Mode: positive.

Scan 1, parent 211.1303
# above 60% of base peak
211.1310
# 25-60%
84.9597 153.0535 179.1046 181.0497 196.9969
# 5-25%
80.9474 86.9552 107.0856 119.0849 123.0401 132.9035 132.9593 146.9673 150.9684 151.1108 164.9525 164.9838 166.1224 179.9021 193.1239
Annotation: Tentative composition C10H20NaO3+. This scan alone may not settle the call. It comes off at 10.7 min.

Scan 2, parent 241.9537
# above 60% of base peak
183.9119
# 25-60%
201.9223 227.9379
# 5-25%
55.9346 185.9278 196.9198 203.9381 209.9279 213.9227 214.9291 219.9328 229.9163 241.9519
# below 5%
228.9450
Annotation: Likely inorganic or metal-containing ion. (p = 0.80). It comes off at 10.7 min.

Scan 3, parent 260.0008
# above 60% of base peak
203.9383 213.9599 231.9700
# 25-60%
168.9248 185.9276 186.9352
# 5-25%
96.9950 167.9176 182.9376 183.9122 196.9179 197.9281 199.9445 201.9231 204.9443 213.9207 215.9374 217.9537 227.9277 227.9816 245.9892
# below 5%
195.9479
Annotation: Likely inorganic or metal-containing ion. (p = 0.80). It comes off at 10.7 min.

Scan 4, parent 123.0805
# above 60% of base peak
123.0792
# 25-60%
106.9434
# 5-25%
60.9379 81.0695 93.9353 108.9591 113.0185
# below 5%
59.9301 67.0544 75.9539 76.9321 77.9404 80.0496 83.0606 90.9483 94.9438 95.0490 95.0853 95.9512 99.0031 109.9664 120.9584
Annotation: C8H11O+; most likely C8H10O as [M+H]+. No structure assigned. It comes off at 10.7 min.

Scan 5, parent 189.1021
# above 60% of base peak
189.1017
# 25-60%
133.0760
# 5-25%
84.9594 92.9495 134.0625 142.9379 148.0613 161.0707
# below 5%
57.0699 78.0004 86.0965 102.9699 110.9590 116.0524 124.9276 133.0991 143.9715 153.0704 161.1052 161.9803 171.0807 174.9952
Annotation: Tentative composition C11H13N2O+. This spectrum alone may not be enough to confirm it. It comes off at 10.7 min.

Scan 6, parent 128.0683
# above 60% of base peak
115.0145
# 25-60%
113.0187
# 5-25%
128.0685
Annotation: Ion formula C4H11NNaO2+; adduct and structure open. This ion alone may not settle the call. Some main peaks are unassigned, so the spectrum may be mixed. It comes off at 10.7 min.

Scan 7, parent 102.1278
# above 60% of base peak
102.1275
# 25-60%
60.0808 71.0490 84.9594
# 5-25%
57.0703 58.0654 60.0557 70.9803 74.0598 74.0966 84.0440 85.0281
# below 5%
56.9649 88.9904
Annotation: Ion formula C6H16N+; adduct and structure open. It comes off at 10.7 min.

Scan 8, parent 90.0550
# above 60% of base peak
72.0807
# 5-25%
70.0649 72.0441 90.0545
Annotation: Ion formula C3H8NO2+; adduct and structure open. It comes off at 10.7 min.

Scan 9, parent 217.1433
# above 60% of base peak
125.0960 [C8H13O+ (C3H8O3 lost)] 203.0174 203.1274 [C10H19O4+ (CH2 lost)]
# 25-60%
97.1011 [C7H13+]
# 5-25%
55.0546 [C4H7+] 80.9477 83.0853 [C6H11+] 84.9596 107.0853 [C8H11+] 135.0800 [C9H11O+ (C2H10O3 lost)] 153.0899 [C9H13O2+ (C2H8O2 lost)] 157.1232 170.9593 173.0072 185.0060 186.9688 188.9983 199.0227 202.9641
# below 5%
81.0698 [C6H9+] 170.9892 204.1332
Annotation: Tentatively Dimethyl azelate, COC(=O)CCCCCCCC(=O)OC or a related isomer (C11H20O4, [M+H]+). (p = 0.51). It comes off at 10.7 min.
Ranked candidates for C11H20O4 [M+H]+: 24% Dimethyl azelate, COC(=O)CCCCCCCC(=O)OC; 4% azelaic acid monoethyl ester, CCOC(=O)CCCCCCCC(=O)O; 72% not listed

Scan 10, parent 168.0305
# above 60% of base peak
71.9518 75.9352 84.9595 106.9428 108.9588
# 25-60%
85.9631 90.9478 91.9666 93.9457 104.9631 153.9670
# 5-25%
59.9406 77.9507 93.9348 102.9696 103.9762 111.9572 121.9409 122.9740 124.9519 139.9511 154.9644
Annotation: Likely inorganic or metal-containing ion. (p = 0.80). It comes off at 10.7 min.

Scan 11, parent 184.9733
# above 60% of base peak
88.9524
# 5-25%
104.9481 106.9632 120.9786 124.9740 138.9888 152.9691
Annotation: Likely inorganic or metal-containing ion. (p = 0.80). It comes off at 10.7 min.

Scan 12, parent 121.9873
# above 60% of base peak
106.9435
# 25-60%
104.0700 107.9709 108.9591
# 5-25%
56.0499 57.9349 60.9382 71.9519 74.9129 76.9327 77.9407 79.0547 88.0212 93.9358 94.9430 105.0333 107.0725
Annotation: Likely inorganic or metal-containing ion. (p = 0.80). It comes off at 10.7 min.

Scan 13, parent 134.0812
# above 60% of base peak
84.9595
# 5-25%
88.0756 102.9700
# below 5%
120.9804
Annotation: Tentative composition C5H12NO3+. This ion alone may not settle the call. Some main peaks are unassigned, so the spectrum may be mixed. It comes off at 10.7 min.

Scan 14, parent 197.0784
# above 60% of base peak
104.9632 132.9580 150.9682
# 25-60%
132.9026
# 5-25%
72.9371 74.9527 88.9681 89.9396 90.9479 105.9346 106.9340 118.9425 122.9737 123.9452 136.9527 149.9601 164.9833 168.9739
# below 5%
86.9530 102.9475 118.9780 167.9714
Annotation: Likely inorganic or metal-containing ion. (p = 0.80). It comes off at 10.7 min.

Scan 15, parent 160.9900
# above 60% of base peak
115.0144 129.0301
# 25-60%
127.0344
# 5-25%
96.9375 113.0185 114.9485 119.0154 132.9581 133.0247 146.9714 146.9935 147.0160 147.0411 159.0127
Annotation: Likely magnesium adduct ion: MgC7H5OS+. (p = 0.63). It comes off at 10.7 min.

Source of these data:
Source given for the study: Mus musculus
Mass spectrometer: Q Exactive HF
Title: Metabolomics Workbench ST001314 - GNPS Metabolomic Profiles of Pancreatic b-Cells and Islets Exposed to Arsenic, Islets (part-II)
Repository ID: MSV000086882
